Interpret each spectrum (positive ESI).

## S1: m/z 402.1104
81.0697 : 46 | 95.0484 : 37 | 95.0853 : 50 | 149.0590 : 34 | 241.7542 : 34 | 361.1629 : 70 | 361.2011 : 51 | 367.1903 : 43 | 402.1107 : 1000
Ion formula C25H17NNaO3+; adduct and structure open. This ion alone may not settle the call. Observed at 542 s.

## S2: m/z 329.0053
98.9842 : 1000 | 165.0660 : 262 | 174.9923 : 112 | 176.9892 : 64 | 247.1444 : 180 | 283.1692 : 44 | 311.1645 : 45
Tentative composition C9H19Cl3O4P+. The selected precursor is its M+2 isotope peak. Observed at 567 s.

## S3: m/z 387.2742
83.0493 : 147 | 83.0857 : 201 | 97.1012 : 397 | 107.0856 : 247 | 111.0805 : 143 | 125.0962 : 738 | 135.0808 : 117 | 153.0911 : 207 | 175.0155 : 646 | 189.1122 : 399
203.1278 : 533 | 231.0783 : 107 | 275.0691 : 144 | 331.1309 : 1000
By mass alone: 153.0911 C9H13O2+, 135.0808 C9H11O+, 125.0962 C8H13O+, 111.0805 C7H11O+, 107.0856 C8H11+, 97.1012 C7H13+, 83.0857 C6H11+, 83.0493 C5H7O+. Formula: undetermined. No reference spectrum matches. Observed at 634 s.

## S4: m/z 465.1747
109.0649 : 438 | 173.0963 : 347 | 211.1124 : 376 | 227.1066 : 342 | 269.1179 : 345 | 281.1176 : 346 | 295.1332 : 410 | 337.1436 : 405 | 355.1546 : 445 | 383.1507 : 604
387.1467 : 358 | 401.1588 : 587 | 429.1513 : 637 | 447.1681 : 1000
Tentative composition C23H29O10+. A better scan would help confirm this. Observed at 293 s.
Peak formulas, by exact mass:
109.0649 C7H9O+
173.0963 C12H13O+
211.1124 C15H15O+
227.1066 C15H15O2+
269.1179 C17H17O3+ loss of C6H12O7
281.1176 C18H17O3+ loss of C5H12O7
295.1332 C19H19O3+ loss of C4H10O7
337.1436 C21H21O4+ loss of C2H8O6
355.1546 C21H23O5+ loss of C2H6O5
401.1588 C22H25O7+ loss of CH2O2 + H2O

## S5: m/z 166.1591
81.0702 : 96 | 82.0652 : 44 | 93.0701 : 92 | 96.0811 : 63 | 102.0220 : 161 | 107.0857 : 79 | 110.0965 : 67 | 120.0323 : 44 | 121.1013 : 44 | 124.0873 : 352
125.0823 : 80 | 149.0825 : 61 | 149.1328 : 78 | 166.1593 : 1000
Tentative composition C11H20N+. May be an in-source fragment. Observed at 499 s.

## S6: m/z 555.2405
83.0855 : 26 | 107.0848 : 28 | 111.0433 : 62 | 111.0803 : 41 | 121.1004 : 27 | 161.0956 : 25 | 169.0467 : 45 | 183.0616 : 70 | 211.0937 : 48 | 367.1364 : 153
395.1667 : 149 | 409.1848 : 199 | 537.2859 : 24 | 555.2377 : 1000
By mass alone: 111.0803 C7H11O+, 83.0855 C6H11+. Formula: undetermined. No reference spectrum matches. Observed at 572 s.

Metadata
Source given for the study: environmental samples
MS platform: Q Exactive
Study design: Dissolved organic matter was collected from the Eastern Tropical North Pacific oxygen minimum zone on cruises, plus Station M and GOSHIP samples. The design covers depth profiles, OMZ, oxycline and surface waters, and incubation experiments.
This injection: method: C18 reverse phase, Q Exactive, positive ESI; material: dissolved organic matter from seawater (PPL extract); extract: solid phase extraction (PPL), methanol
Study: Lab ETNP 2017 and 2018
Tags: DOM, marine metabolomes
